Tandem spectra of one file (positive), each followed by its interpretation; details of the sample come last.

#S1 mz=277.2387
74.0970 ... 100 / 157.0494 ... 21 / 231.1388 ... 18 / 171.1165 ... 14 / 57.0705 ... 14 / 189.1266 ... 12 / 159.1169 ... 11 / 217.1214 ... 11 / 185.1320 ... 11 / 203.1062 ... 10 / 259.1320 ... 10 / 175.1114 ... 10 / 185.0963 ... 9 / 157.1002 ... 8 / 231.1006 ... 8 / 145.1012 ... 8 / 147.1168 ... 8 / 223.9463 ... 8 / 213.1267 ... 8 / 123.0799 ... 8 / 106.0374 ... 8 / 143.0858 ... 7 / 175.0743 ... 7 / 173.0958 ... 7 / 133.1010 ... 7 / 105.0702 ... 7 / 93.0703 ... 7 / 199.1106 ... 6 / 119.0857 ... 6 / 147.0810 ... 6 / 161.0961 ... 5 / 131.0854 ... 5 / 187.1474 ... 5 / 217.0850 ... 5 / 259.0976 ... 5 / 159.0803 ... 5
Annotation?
Low-mass fragments fit 74.0970 C4H12N+. Formula candidates: C16H29N4+, score 0.14. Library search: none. Retention 6.4 min.

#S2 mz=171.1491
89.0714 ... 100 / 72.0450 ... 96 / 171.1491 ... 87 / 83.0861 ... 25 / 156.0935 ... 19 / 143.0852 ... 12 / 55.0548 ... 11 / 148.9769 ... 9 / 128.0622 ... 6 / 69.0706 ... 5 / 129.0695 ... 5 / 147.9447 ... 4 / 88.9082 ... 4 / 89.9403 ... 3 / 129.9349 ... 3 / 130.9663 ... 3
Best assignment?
Tentatively 3-Cyclohexyl-1,1-dimethylurea, CN(C)C(=O)NC1CCCCC1 (C9H18N2O, [M+H]+). Estimated probability 0.54. Retention 6.5 min.
Ranked candidates for C9H18N2O [M+H]+: 54% 3-Cyclohexyl-1,1-dimethylurea, CN(C)C(=O)NC1CCCCC1 | 46% none of these

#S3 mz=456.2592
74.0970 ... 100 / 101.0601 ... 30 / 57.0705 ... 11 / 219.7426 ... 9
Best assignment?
Low-mass fragments fit 101.0601 C5H9O2+, 74.0970 C4H12N+, 57.0705 C4H9+. Formula candidates: C23H38NO8+, score 0.75. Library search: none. Retention 6.5 min.

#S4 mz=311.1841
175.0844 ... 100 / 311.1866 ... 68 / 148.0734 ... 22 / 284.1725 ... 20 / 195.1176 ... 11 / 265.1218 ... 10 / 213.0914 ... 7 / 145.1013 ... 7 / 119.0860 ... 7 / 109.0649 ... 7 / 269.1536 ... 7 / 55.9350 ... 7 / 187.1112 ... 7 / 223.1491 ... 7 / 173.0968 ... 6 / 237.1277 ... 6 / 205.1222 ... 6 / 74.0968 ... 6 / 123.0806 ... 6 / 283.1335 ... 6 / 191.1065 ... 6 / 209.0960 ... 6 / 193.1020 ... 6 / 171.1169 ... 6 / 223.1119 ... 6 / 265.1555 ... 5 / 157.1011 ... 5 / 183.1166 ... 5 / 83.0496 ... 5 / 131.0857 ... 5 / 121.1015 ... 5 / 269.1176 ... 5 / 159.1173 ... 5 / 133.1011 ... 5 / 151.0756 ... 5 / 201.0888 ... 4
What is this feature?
Low-mass fragments fit 171.1169 C13H15+, 145.1013 C11H13+, 131.0857 C10H11+, 123.0806 C8H11O+, 119.0860 C9H11+, 109.0649 C7H9O+, 83.0496 C5H7O+, 74.0968 C4H12N+. Formula: undetermined. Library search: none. Retention 6.4 min.

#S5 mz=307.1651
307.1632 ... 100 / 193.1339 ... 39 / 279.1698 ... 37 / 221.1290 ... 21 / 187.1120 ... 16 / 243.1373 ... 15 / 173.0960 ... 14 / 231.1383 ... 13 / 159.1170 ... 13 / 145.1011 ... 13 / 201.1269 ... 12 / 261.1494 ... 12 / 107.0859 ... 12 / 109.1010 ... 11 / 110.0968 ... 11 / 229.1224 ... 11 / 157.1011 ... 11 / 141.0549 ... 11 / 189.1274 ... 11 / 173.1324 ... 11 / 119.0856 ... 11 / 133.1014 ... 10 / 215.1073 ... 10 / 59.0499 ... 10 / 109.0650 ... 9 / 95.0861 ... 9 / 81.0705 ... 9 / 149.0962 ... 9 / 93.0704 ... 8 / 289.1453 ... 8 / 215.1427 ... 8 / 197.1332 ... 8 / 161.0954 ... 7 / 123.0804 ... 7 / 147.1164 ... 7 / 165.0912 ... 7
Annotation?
Neutral losses: CO to 279.1698. Low-mass fragments fit 159.1170 C12H15+, 141.0549 C7H9O3+, 133.1014 C10H13+, 119.0856 C9H11+, 110.0968 C7H12N+, 109.1010 C8H13+, 109.0650 C7H9O+, 107.0859 C8H11+. Formula: undetermined. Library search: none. Retention 6.5 min.

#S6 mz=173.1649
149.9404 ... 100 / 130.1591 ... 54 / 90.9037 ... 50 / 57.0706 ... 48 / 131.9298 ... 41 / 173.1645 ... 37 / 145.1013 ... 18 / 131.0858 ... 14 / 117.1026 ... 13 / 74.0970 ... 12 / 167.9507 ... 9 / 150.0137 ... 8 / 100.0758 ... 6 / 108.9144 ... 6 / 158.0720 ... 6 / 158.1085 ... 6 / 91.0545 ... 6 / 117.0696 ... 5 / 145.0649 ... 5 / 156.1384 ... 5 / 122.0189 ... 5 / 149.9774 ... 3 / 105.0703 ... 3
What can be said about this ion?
Neutral losses: HNCO to 130.1591, C4H8 to 117.1026. The ion is C9H21N2O+. Retention 6.4 min.

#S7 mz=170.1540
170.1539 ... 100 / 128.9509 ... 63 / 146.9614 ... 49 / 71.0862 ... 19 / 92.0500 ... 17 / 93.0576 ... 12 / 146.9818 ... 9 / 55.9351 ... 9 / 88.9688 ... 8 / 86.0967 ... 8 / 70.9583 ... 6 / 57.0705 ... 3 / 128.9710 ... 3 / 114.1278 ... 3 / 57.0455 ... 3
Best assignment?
Ion formula probably C10H20NO+. May be an in-source fragment. Retention 6.4 min.

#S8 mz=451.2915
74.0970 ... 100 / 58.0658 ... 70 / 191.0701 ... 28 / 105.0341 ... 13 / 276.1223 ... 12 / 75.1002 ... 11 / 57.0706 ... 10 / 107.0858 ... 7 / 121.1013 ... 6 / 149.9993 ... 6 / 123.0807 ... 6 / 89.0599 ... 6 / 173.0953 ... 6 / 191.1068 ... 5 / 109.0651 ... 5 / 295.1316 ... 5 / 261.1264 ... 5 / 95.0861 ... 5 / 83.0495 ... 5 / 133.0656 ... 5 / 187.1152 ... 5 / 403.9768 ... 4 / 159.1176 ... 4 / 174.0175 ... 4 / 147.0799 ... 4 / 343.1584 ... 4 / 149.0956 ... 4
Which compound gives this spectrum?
Low-mass fragments fit 123.0807 C8H11O+, 121.1013 C9H13+, 109.0651 C7H9O+, 107.0858 C8H11+, 89.0599 C4H9O2+, 74.0970 C4H12N+. Formula: undetermined. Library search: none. Retention 6.4 min.

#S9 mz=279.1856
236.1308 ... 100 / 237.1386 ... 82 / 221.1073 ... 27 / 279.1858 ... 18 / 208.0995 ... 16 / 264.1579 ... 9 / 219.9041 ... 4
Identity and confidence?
Neutral losses: C3H6 to 237.1386. C19H23N2+; most likely C19H22N2 as [M+H]+. No structure assigned. Estimated probability 0.89. Retention 6.4 min.
Ranked candidates for C19H22N2 [M+H]+: 10% CCN(c1ccc(-c2cc3ccccc3[nH]2)cc1)C(C)C (in silico) | 90% none of these

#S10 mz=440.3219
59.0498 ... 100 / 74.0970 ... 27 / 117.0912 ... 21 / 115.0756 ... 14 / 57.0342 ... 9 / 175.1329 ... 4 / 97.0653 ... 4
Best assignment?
Ion formula probably C21H46NO8+. Estimated probability 0.61. Retention 6.4 min.

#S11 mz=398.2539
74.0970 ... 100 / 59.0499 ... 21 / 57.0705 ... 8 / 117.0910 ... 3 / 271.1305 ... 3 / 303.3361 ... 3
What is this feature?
Ion formula probably C21H36NO6+. A better scan would help confirm this. Estimated probability 0.81. Retention 6.5 min.

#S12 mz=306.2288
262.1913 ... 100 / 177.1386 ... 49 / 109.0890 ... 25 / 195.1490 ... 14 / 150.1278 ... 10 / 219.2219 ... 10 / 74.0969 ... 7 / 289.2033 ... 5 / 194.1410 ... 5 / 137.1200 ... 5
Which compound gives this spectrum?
Ion formula probably C16H28N5O+. Estimated probability 0.62. Retention 6.4 min.

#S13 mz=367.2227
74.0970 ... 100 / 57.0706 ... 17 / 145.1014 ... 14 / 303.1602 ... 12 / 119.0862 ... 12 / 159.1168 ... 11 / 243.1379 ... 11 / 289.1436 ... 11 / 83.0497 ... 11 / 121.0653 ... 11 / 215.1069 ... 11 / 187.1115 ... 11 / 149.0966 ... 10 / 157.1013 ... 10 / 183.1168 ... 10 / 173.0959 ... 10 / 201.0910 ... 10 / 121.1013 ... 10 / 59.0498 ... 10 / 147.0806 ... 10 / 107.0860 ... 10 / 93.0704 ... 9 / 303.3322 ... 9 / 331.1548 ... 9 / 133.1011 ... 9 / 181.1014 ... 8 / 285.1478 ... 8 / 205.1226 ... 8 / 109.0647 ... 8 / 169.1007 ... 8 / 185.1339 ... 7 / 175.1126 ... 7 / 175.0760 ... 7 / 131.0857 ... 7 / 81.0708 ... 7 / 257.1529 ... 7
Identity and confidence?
Low-mass fragments fit 157.1013 C12H13+, 149.0966 C10H13O+, 145.1014 C11H13+, 121.1013 C9H13+, 121.0653 C8H9O+, 119.0862 C9H11+, 83.0497 C5H7O+, 74.0970 C4H12N+. Formula candidates: C19H31N2O5+, score 0.45. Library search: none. Retention 6.4 min.

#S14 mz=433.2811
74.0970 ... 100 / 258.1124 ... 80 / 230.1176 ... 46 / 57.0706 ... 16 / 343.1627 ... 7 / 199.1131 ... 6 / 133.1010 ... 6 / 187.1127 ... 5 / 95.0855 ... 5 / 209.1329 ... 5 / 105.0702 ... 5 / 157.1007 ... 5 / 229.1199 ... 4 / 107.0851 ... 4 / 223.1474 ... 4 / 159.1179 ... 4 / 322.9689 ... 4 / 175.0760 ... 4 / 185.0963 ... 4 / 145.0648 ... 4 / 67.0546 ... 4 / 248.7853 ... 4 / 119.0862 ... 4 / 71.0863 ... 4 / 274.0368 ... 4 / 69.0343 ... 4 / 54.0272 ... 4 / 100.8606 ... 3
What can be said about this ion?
Low-mass fragments fit 74.0970 C4H12N+. Formula candidates: C23H37N4O4+, score 0.37. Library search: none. Retention 6.5 min.

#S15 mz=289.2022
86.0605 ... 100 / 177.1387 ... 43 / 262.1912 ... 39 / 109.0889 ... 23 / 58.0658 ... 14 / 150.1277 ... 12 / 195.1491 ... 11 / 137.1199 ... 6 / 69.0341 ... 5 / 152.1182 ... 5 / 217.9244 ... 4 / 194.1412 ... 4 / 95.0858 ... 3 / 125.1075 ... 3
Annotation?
Neutral losses: HCN to 262.1912. Low-mass fragments fit 86.0605 C4H8NO+, 69.0341 C4H5O+. Formula: undetermined. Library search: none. Retention 6.4 min.

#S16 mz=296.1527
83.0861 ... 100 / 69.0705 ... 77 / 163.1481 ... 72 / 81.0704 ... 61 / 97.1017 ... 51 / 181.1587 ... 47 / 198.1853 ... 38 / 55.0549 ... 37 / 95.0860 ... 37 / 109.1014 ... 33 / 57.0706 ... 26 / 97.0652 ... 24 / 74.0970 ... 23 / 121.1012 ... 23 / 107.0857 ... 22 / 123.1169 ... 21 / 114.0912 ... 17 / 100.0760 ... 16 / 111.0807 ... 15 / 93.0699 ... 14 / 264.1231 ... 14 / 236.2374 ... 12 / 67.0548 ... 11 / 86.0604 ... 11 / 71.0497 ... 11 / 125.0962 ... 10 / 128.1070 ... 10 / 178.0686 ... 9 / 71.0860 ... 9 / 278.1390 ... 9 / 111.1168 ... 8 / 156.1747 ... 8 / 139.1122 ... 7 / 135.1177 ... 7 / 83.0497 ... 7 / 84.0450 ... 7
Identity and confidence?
Low-mass fragments fit 109.1014 C8H13+, 97.1017 C7H13+, 97.0652 C6H9O+, 95.0860 C7H11+, 83.0861 C6H11+, 81.0704 C6H9+, 74.0970 C4H12N+, 69.0705 C5H9+. Formula: undetermined. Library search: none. Retention 6.4 min.

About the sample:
Source given for the study: environmental samples
MS platform: Q Exactive
Preparation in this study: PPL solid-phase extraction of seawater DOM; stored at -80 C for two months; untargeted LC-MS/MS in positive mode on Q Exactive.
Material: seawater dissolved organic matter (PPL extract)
Method: LC-MS/MS positive mode, Q Exactive
Setting: CTD cast seawater
Study: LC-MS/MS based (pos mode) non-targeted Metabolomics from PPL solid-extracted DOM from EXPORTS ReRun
